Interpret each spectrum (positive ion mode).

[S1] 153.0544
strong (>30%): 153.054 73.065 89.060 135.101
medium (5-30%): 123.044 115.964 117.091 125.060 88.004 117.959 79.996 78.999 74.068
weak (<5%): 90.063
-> Composition C8H9O3+; not identified further. Observed at 12.4 min.

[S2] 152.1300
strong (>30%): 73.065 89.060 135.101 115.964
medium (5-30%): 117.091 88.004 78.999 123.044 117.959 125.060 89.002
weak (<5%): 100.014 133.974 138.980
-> No annotation. Observed at 12.4 min.

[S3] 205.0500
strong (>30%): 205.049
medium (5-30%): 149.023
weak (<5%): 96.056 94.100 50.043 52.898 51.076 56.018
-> Tentative composition C11H9O4+. Confidence 0.73. Observed at 12.6 min.
Annotated peaks: 149.023 = C8H5O3+ (loss of C3H4O) | 205.049 = C11H9O4+ (precursor)

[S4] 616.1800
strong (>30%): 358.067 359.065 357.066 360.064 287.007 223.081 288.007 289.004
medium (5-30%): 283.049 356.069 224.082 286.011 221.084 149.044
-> Formula candidates: C33H30NO11+ (score 0.11, explains 96%). Observed at 12.9 min.

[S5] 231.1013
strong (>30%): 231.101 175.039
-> C14H15O3+; most likely C14H14O3 as [M+H]+. No structure assigned. Confidence 0.82. Observed at 13.6 min.
Candidates for C14H14O3 [M+H]+, with the chance of each: 34% Demethylsuberosin, CC(C)=CCc1cc2ccc(=O)oc2cc1O | 4% 3,3-dimethyl-1,2-dihydropyrano[3,2-f]chromen-8-one, CC1(C)CCc2c(ccc3oc(=O)ccc23)O1 | 62% none of these
Annotated peaks: 175.039 = C10H7O3+ (loss of C4H8) | 231.101 = C14H15O3+ (precursor)

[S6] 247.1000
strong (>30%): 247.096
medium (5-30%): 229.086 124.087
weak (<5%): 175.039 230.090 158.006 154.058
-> Reads as metal adduct ion. Confidence 0.51. Observed at 14.0 min.

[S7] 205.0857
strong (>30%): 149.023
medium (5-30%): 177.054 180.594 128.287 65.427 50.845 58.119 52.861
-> Tentative composition C12H13O3+. This ion alone may not settle the call. Confidence 0.85. Observed at 14.1 min.
Annotated peaks: 149.023 = C8H5O3+ (loss of C4H8) | 177.054 = C10H9O3+ (loss of C2H4)

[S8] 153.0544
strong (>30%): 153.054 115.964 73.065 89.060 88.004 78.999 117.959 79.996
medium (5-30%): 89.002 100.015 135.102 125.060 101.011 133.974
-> Tentative composition C8H9O3+. Some main peaks are unassigned, so the spectrum may be mixed. Observed at 14.2 min.

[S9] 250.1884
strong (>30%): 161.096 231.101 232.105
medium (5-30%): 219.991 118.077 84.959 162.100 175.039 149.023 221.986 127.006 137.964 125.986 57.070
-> Tentative composition C16H25O2+. What was isolated is the M+1 isotope of that ion. Observed at 14.3 min.

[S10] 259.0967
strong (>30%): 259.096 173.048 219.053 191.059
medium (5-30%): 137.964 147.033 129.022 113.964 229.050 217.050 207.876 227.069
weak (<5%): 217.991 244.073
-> Reads as metal adduct ion. Confidence 0.64. Observed at 14.4 min.

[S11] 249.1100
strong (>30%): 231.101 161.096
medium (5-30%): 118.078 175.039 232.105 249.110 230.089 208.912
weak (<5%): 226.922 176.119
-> Tentative composition C14H17O4+. This scan alone may not settle the call. Confidence 0.81. Observed at 14.6 min.
Annotated peaks: 161.096 = C11H13O+ (loss of C3H4O3) | 175.039 = C10H7O3+ (loss of C4H10O) | 231.101 = C14H15O3+ (loss of H2O) | 249.110 = C14H17O4+ (precursor)

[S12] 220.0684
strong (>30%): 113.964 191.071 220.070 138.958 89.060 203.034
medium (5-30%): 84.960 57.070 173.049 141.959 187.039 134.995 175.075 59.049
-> Fragments with one fitting formula: 89.060 C4H9O2+, 59.049 C3H7O+, 57.070 C4H9+. Possible markers: 89.060 (polyethylene glycol unit). Observed at 14.7 min.

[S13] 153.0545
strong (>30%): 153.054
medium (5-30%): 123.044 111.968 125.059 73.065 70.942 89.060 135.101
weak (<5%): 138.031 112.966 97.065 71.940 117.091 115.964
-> Composition C8H9O3+; not identified further. Observed at 14.8 min.

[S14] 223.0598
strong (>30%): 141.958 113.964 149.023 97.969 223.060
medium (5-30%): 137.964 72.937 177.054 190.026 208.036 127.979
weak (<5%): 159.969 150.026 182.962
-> C11H11O5+; most likely C11H10O5 as [M+H]+. No structure assigned. Some main peaks are unassigned, so the spectrum may be mixed. Observed at 14.8 min.

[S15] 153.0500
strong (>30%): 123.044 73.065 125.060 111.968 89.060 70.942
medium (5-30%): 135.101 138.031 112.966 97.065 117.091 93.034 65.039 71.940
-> Fragments with one fitting formula: 65.039 C5H5+. Observed at 15.0 min.

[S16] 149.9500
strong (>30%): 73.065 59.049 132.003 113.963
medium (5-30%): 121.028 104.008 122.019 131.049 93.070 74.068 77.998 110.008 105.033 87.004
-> No annotation. Observed at 15.0 min.

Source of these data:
Organisms in the study include: Bacteria, Fungi
Instrument: Q Exactive Plus
Method: reverse phase LC-MS/MS, Q Exactive Plus
Extract: 50% methanol soak
Material: wood shavings extract
Dataset: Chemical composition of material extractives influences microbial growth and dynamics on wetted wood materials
